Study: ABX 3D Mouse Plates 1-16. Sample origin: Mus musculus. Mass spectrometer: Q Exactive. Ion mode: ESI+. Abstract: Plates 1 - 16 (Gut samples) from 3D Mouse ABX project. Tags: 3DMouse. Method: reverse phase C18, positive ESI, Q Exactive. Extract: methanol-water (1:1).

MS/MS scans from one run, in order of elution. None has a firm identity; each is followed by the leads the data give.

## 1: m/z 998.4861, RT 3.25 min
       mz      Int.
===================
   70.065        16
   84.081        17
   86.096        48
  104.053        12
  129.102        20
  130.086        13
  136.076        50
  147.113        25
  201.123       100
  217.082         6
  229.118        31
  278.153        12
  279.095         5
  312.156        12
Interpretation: Ion C44H72N9O15S+, likely [M+H]+ of C44H71N9O15S; structure open. Class: Polypeptides. Estimated probability 0.85.
Possible structures for C44H71N9O15S [M+H]+ (probability): CSCCC(NC(=O)C(CC(C)C)NC(=O)C(Cc1ccc(O)cc1)NC(=O)C(CC(=O)O)NC(=O)C(NC(=O)C(CC(C)C)NC(=O)C(N)CC(=O)O)C(C)O)C(=O)NC(CCCCN)C(=O)O (in silico) 10%; not listed 90%
Peak formulas, by exact mass: 70.065 C4H8N+; 84.081 C5H10N+; 86.096 C5H12N+; 104.053 C4H10NS+; 130.086 C6H12NO2+; 136.076 C8H10NO+; 147.113 C6H15N2O2+; 201.123 C9H17N2O3+

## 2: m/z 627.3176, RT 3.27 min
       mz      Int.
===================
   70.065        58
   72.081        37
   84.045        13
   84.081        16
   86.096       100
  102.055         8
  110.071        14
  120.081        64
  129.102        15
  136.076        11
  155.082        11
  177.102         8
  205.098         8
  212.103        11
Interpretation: By mass alone: 155.082 C7H11N2O2+, 136.076 C8H10NO+, 120.081 C8H10N+, 110.071 C5H8N3+, 102.055 C4H8NO2+, 86.096 C5H12N+, 84.081 C5H10N+, 84.045 C4H6NO+, 72.081 C4H10N+, 70.065 C4H8N+.

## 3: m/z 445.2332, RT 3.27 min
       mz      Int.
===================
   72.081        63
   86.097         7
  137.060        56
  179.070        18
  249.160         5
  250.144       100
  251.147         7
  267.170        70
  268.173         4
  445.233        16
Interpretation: [M+H]+ of C24H32N2O6; best candidate, uncertain: JBIR-94, COc1cc(CCC(=O)NCCCCNC(=O)CCc2ccc(O)c(OC)c2)ccc1O. Estimated probability 0.70.
Possible structures for C24H32N2O6 [M+H]+ (probability): JBIR-94, COc1cc(CCC(=O)NCCCCNC(=O)CCc2ccc(O)c(OC)c2)ccc1O 70%; not listed 30%
Peak formulas, by exact mass: 72.081 C4H10N+; 86.097 C5H12N+; 137.060 C8H9O2+; 179.070 C10H11O3+; 249.160 C14H21N2O2+; 250.144 C14H20NO3+; 267.170 C14H23N2O3+; 445.233 C24H33N2O6+ precursor

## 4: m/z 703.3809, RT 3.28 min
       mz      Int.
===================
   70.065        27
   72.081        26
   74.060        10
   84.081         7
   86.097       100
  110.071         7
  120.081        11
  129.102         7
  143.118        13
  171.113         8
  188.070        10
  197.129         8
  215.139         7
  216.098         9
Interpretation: By mass alone: 171.113 C8H15N2O2+, 143.118 C7H15N2O+, 120.081 C8H10N+, 110.071 C5H8N3+, 86.097 C5H12N+, 84.081 C5H10N+, 74.060 C3H8NO+, 72.081 C4H10N+, 70.065 C4H8N+.

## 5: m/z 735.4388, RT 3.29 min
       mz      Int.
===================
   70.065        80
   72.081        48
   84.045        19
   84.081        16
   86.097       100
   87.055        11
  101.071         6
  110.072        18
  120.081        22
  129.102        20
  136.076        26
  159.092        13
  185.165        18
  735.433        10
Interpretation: Best ion formula, uncertain: C35H59N8O9+. Another ion of the same compound would help confirm this. Estimated probability 0.65.
Peak formulas, by exact mass: 70.065 C4H8N+; 72.081 C4H10N+; 84.045 C4H6NO+; 84.081 C5H10N+; 86.097 C5H12N+; 87.055 C3H7N2O+; 101.071 C4H9N2O+; 110.072 C5H8N3+; 120.081 C8H10N+; 136.076 C8H10NO+; 159.092 C10H11N2+; 185.165 C10H21N2O+; 735.433 C35H59N8O9+ precursor

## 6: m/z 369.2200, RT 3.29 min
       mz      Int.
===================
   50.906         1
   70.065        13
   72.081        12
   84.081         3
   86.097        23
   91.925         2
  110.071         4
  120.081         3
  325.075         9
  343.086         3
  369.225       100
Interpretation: By mass alone: 120.081 C8H10N+, 110.071 C5H8N3+, 86.097 C5H12N+, 84.081 C5H10N+, 72.081 C4H10N+, 70.065 C4H8N+. Formula candidates: C19H33N2O3S+ (score 0.33, explains 62%).

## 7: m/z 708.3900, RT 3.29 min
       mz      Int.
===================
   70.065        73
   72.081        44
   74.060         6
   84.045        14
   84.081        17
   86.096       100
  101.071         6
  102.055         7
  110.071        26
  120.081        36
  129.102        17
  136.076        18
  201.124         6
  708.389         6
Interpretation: Best ion formula, uncertain: C31H55N7NaO10+. Another ion of the same compound would help confirm this. Estimated probability 0.54.
Peak formulas, by exact mass: 70.065 C4H8N+; 72.081 C4H10N+; 74.060 C3H8NO+; 84.045 C4H6NO+; 84.081 C5H10N+; 86.096 C5H12N+; 101.071 C4H9N2O+; 102.055 C4H8NO2+; 110.071 C5H8N3+; 120.081 C8H10N+; 136.076 C8H10NO+; 201.124 C9H17N2O3+; 708.389 C31H55N7NaO10+ precursor

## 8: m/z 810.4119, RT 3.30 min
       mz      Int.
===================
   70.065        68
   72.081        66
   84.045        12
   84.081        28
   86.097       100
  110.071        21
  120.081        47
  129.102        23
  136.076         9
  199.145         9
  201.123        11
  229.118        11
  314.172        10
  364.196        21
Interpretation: Ion C37H57N9NaO10+, likely [M+Na]+ of C37H57N9O10; structure open. Another ion of the same compound would help confirm this. Estimated probability 0.73.
Peak formulas, by exact mass: 70.065 C4H8N+; 72.081 C4H10N+; 84.045 C4H6NO+; 84.081 C5H10N+; 86.097 C5H12N+; 110.071 C5H8N3+; 120.081 C8H10N+; 136.076 C8H10NO+; 201.123 C9H17N2O3+

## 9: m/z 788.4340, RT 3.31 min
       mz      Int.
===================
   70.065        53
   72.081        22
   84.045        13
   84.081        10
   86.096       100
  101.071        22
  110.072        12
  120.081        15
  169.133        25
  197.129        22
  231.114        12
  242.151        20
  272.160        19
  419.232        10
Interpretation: Ion C37H58N9O10+, likely [M+H]+ of C37H57N9O10; structure open. This scan alone may not settle the call. Estimated probability 0.71.
Peak formulas, by exact mass: 70.065 C4H8N+; 72.081 C4H10N+; 84.045 C4H6NO+; 84.081 C5H10N+; 86.096 C5H12N+; 101.071 C4H9N2O+; 110.072 C5H8N3+; 120.081 C8H10N+; 169.133 C9H17N2O+; 197.129 C10H17N2O2+; 231.114 C13H15N2O2+; 242.151 C11H20N3O3+; 272.160 C12H22N3O4+

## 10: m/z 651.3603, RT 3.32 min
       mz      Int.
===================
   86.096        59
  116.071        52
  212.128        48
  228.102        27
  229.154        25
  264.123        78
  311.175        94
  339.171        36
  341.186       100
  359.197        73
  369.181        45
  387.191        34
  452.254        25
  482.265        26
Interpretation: Best ion formula, uncertain: C32H51N4O10+. Estimated probability 0.64.
Peak formulas, by exact mass: 86.096 C5H12N+; 116.071 C5H10NO2+; 212.128 C11H18NO3+; 228.102 C14H14NO2+; 229.154 C11H21N2O3+; 264.123 C14H18NO4+; 311.175 C19H23N2O2+; 339.171 C20H23N2O3+; 341.186 C20H25N2O3+; 359.197 C20H27N2O4+; 369.181 C21H25N2O4+; 387.191 C21H27N2O5+; 452.254 C28H36O5+•

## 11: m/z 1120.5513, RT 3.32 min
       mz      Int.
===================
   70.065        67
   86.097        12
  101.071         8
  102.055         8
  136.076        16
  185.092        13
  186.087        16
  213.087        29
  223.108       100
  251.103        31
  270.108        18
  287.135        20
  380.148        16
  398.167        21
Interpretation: By mass alone: 136.076 C8H10NO+, 102.055 C4H8NO2+, 101.071 C4H9N2O+, 86.097 C5H12N+, 70.065 C4H8N+.

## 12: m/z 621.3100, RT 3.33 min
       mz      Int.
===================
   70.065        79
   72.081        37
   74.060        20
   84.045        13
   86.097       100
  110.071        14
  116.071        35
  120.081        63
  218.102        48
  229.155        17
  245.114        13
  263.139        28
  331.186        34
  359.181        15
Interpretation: Best ion formula, uncertain: C30H45N4O10+. Another ion of the same compound would help confirm this. Estimated probability 0.58.
Peak formulas, by exact mass: 70.065 C4H8N+; 72.081 C4H10N+; 74.060 C3H8NO+; 84.045 C4H6NO+; 86.097 C5H12N+; 110.071 C5H8N3+; 116.071 C5H10NO2+; 120.081 C8H10N+; 218.102 C9H16NO5+; 229.155 C11H21N2O3+; 245.114 C10H17N2O5+; 263.139 C14H19N2O3+; 331.186 C15H27N2O6+; 359.181 C16H27N2O7+

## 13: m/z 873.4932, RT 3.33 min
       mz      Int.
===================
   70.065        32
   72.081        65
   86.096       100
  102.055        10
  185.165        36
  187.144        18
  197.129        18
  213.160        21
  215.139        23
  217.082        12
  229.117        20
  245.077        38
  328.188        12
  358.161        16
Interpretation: Best ion formula, uncertain: C39H69N8O14+. Estimated probability 0.62.
Peak formulas, by exact mass: 70.065 C4H8N+; 72.081 C4H10N+; 86.096 C5H12N+; 102.055 C4H8NO2+; 185.165 C10H21N2O+; 187.144 C9H19N2O2+; 197.129 C10H17N2O2+; 213.160 C11H21N2O2+; 215.139 C10H19N2O3+; 229.117 C10H17N2O4+

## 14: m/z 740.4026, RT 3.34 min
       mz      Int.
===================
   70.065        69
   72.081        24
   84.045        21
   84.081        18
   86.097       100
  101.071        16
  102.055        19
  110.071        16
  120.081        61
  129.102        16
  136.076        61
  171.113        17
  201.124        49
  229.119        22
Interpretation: By mass alone: 171.113 C8H15N2O2+, 136.076 C8H10NO+, 120.081 C8H10N+, 110.071 C5H8N3+, 102.055 C4H8NO2+, 101.071 C4H9N2O+, 86.097 C5H12N+, 84.081 C5H10N+, 84.045 C4H6NO+, 72.081 C4H10N+, 70.065 C4H8N+.

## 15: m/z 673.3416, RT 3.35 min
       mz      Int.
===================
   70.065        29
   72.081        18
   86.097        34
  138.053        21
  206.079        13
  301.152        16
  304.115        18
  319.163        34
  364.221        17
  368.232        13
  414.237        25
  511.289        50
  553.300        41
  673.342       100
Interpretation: Ion C32H50N4NaO10+, likely [M+Na]+ of C32H50N4O10; structure open. Estimated probability 0.88.
Possible structures for C32H50N4O10 [M+Na]+ (probability): CC(C)CC(NC(=O)C(Cc1ccccc1)NCC(=O)C(O)C(O)C(O)CO)C(=O)NC(CC(C)C)C(=O)N1CCCC1C(=O)O (in silico) 6%; CCC(C)C(NC(=O)C(Cc1ccccc1)NCC(=O)C(O)C(O)C(O)CO)C(=O)NC(CC(C)C)C(=O)N1CCCC1C(=O)O (in silico) 3%; CCC(C)C(NC(=O)C(CC(C)C)NC(=O)C(Cc1ccccc1)NCC(=O)C(O)C(O)C(O)CO)C(=O)N1CCCC1C(=O)O (in silico) 3%; not listed 88%
Peak formulas, by exact mass: 70.065 C4H8N+; 72.081 C4H10N+; 86.097 C5H12N+; 138.053 C5H9NNaO2+; 206.079 C9H13NNaO3+; 301.152 C15H22N2NaO3+; 364.221 C17H31N3NaO4+; 414.237 C21H33N3NaO4+; 511.289 C26H40N4NaO5+; 673.342 C32H50N4NaO10+ precursor

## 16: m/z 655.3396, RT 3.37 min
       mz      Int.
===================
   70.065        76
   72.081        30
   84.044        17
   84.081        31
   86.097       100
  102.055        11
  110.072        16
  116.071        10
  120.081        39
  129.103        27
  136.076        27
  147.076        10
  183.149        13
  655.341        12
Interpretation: Best ion formula, uncertain: C31H48N6NaO8+. Another ion of the same compound would help confirm this. Estimated probability 0.70.
Peak formulas, by exact mass: 70.065 C4H8N+; 72.081 C4H10N+; 84.044 C4H6NO+; 84.081 C5H10N+; 86.097 C5H12N+; 102.055 C4H8NO2+; 110.072 C5H8N3+; 116.071 C5H10NO2+; 120.081 C8H10N+; 136.076 C8H10NO+; 147.076 C5H11N2O3+; 183.149 C10H19N2O+; 655.341 C31H48N6NaO8+ precursor

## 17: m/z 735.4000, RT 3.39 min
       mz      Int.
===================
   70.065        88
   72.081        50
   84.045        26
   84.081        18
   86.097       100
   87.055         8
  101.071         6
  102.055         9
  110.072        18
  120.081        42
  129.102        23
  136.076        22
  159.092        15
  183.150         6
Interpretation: By mass alone: 159.092 C10H11N2+, 136.076 C8H10NO+, 120.081 C8H10N+, 102.055 C4H8NO2+, 101.071 C4H9N2O+, 87.055 C3H7N2O+, 86.097 C5H12N+, 84.081 C5H10N+, 84.045 C4H6NO+, 72.081 C4H10N+, 70.065 C4H8N+. Formula candidates: C45H55N2O7+ (score 0.13, explains 87%).

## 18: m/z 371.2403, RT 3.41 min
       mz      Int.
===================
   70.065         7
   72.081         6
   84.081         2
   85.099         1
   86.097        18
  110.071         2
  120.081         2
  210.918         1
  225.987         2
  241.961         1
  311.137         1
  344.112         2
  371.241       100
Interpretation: By mass alone: 120.081 C8H10N+, 110.071 C5H8N3+, 86.097 C5H12N+, 84.081 C5H10N+, 72.081 C4H10N+, 70.065 C4H8N+. Formula candidates: C16H31N6O4+ (score 0.33, explains 65%).

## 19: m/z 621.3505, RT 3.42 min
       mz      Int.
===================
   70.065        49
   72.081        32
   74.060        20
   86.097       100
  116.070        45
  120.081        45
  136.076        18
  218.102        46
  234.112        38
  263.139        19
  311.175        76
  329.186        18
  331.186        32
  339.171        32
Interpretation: By mass alone: 136.076 C8H10NO+, 120.081 C8H10N+, 116.070 C5H10NO2+, 86.097 C5H12N+, 74.060 C3H8NO+, 72.081 C4H10N+, 70.065 C4H8N+.

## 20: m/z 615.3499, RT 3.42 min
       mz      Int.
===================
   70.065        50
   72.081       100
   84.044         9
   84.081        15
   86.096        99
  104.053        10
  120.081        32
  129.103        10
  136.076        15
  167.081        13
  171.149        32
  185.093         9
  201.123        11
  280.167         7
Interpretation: Best ion formula, uncertain: C31H47N6O7+. Estimated probability 0.53.
Peak formulas, by exact mass: 70.065 C4H8N+; 72.081 C4H10N+; 84.044 C4H6NO+; 84.081 C5H10N+; 86.096 C5H12N+; 120.081 C8H10N+; 136.076 C8H10NO+; 167.081 C8H11N2O2+; 171.149 C9H19N2O+; 185.093 C8H13N2O3+; 201.123 C9H17N2O3+

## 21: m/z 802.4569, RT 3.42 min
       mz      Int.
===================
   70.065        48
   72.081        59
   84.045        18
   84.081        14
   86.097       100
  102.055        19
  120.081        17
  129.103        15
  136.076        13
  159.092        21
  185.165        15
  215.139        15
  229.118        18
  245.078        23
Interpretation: By mass alone: 159.092 C10H11N2+, 136.076 C8H10NO+, 120.081 C8H10N+, 102.055 C4H8NO2+, 86.097 C5H12N+, 84.081 C5H10N+, 84.045 C4H6NO+, 72.081 C4H10N+, 70.065 C4H8N+.

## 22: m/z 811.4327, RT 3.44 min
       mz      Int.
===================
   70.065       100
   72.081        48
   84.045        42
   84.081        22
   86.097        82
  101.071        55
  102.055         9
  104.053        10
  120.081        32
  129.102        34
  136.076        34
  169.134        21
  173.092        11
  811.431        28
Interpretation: Ion C38H60N8NaO10+, likely [M+Na]+ of C38H60N8O10; structure open. Class: Polypeptides. Another ion of the same compound would help confirm this. Estimated probability 0.88.
Peak formulas, by exact mass: 70.065 C4H8N+; 72.081 C4H10N+; 84.045 C4H6NO+; 84.081 C5H10N+; 86.097 C5H12N+; 101.071 C4H9N2O+; 102.055 C4H8NO2+; 120.081 C8H10N+; 136.076 C8H10NO+; 169.134 C9H17N2O+; 173.092 C7H13N2O3+; 811.431 C38H60N8NaO10+ precursor

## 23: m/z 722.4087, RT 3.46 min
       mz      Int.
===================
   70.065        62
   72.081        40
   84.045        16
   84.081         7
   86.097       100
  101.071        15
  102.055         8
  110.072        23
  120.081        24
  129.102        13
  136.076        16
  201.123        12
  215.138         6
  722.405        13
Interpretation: Best ion formula, uncertain: C34H56N7O10+. Another ion of the same compound would help confirm this. Estimated probability 0.58.
Peak formulas, by exact mass: 70.065 C4H8N+; 72.081 C4H10N+; 84.045 C4H6NO+; 84.081 C5H10N+; 86.097 C5H12N+; 101.071 C4H9N2O+; 102.055 C4H8NO2+; 110.072 C5H8N3+; 120.081 C8H10N+; 136.076 C8H10NO+; 201.123 C9H17N2O3+; 722.405 C34H56N7O10+ precursor

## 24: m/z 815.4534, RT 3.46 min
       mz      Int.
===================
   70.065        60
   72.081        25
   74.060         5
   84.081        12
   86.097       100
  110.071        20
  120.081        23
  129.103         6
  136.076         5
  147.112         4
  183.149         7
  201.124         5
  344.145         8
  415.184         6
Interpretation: By mass alone: 120.081 C8H10N+, 110.071 C5H8N3+, 86.097 C5H12N+, 84.081 C5H10N+, 72.081 C4H10N+, 70.065 C4H8N+.

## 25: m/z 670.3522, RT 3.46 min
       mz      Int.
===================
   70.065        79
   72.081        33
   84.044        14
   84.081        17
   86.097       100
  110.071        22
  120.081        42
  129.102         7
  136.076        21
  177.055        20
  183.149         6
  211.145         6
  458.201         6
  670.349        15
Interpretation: By mass alone: 136.076 C8H10NO+, 120.081 C8H10N+, 110.071 C5H8N3+, 86.097 C5H12N+, 84.081 C5H10N+, 84.044 C4H6NO+, 72.081 C4H10N+, 70.065 C4H8N+.

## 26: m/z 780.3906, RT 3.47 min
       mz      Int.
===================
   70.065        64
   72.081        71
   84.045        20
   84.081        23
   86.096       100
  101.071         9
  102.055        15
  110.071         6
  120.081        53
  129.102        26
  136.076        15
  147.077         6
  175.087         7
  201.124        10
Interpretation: By mass alone: 136.076 C8H10NO+, 120.081 C8H10N+, 110.071 C5H8N3+, 102.055 C4H8NO2+, 101.071 C4H9N2O+, 86.096 C5H12N+, 84.081 C5H10N+, 84.045 C4H6NO+, 72.081 C4H10N+, 70.065 C4H8N+.

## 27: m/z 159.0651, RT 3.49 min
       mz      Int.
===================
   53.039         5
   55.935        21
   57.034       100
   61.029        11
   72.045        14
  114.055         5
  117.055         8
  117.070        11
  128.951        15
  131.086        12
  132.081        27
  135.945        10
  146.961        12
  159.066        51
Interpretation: Ion C7H11O4+, likely [M+H]+ of C7H10O4; structure open.

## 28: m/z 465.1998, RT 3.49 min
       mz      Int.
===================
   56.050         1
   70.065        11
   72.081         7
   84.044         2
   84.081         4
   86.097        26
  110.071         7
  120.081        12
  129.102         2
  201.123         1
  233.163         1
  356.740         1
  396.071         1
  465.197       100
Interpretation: Ion C24H30N2NaO6+, likely [M+Na]+ of C24H30N2O6; structure open. Class: Cinnamic acids and derivatives. Another ion of the same compound would help confirm this. Estimated probability 0.86.
Peak formulas, by exact mass: 56.050 C3H6N+; 70.065 C4H8N+; 72.081 C4H10N+; 84.044 C4H6NO+; 84.081 C5H10N+; 86.097 C5H12N+; 120.081 C8H10N+; 201.123 C9H17N2O3+; 233.163 C12H22N2NaO+; 465.197 C24H30N2NaO6+ precursor

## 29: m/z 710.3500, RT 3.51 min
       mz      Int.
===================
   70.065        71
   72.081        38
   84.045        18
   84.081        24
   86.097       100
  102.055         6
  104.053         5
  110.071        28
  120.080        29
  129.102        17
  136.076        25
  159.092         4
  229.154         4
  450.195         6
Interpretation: By mass alone: 136.076 C8H10NO+, 120.080 C8H10N+, 110.071 C5H8N3+, 102.055 C4H8NO2+, 86.097 C5H12N+, 84.081 C5H10N+, 84.045 C4H6NO+, 72.081 C4H10N+, 70.065 C4H8N+.
